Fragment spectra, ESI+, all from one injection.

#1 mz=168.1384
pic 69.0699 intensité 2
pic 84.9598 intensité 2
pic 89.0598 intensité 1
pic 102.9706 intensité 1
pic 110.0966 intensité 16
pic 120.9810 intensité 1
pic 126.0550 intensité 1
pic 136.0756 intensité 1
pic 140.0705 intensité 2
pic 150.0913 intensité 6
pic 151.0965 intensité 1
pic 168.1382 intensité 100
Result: Assigned ions: 110.0966 C7H12N+, 69.0699 C5H9+. Ion formula probably C10H18NO+. Retention 1.5 min.

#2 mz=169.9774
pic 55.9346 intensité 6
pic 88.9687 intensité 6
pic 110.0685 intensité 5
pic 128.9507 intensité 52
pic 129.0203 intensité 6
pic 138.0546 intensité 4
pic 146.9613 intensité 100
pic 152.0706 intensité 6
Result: Likely inorganic or metal-containing ion. Retention 1.4 min.

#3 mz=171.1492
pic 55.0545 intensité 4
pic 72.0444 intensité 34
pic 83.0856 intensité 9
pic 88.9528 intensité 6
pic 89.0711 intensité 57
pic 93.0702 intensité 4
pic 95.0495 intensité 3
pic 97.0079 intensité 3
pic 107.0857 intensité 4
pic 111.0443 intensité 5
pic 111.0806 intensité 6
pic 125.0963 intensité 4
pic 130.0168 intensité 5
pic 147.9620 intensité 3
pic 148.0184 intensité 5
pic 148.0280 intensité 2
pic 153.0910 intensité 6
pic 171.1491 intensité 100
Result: Assigned ions: 89.0711 C3H9N2O+, 72.0444 C3H6NO+. Likely formula C9H18N2O ([M+H]+, ion C9H19N2O+). Retention 1.4 min.
Possible structures for C9H18N2O [M+H]+ (probability): 3-Cyclohexyl-1,1-dimethylurea, CN(C)C(=O)NC1CCCCC1 0.24; other 0.76

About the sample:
Listed for the study as a whole: environmental samples, Synechococcus
Instrument: Q Exactive
Material: Synechococcus algae extract only
Method: positive mode, Q Exactive, MS2 DDA
Data set: DOM LCMS Interlab Ring Trial - Lab 2
Accession: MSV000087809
